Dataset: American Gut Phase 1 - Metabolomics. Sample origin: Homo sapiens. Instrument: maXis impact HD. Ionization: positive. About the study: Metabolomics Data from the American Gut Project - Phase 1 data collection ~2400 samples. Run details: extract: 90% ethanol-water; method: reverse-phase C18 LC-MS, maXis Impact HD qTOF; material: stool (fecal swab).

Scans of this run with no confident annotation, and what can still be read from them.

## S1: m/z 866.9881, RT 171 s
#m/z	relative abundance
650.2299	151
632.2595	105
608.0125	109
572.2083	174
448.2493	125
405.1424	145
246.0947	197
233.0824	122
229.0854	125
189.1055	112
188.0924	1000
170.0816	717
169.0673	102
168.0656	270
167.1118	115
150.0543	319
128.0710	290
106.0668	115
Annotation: Low-mass fragments fit 170.0816 C8H12NO3+, 168.0656 C8H10NO3+, 128.0710 C6H10NO2+.

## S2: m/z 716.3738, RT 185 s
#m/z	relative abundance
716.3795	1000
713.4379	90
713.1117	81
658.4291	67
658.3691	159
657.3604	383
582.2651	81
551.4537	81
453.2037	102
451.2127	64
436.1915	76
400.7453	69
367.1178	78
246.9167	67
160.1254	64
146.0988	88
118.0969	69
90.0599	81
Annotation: Low-mass fragments fit 118.0969 C4H12N3O+.

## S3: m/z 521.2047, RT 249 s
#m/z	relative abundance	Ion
498.2325	58
473.3419	68
355.1292	51
353.1404	135
352.1344	1000
352.0645	45
267.1801	54
243.1532	44	C12H23N2OS+
203.1767	45
199.1281	50
181.0947	135
160.9985	50
152.0660	64	C3H10N3O4+
127.0944	48
126.0909	347	C7H12NO+
124.0758	95	C7H10NO+
107.0495	66	C7H7O+
103.0522	63
Annotation: Ion C24H33N4O7S+, likely [M+H]+ of C24H32N4O7S; structure open. This scan alone may not settle the call. Confidence 0.70.
Structure candidates for C24H32N4O7S [M+H]+, most likely first: 0.23 CCC1=C(C)CN(C(=O)NCCc2ccc(S(=O)(=O)NC(=O)NC3CCC(C(=O)O)CC3)cc2)C1=O | 0.03 CCC1=C(C)CN(C(=O)NCCc2cccc(S(=O)(=O)NC(=O)NC3CCC(C(=O)O)CC3)c2)C1=O (in silico) | 0.74 other

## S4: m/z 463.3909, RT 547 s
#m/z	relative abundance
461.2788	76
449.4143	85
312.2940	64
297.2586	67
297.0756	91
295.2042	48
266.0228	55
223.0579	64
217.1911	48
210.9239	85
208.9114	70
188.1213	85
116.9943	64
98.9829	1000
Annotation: Tentative composition C26H56O4P+.
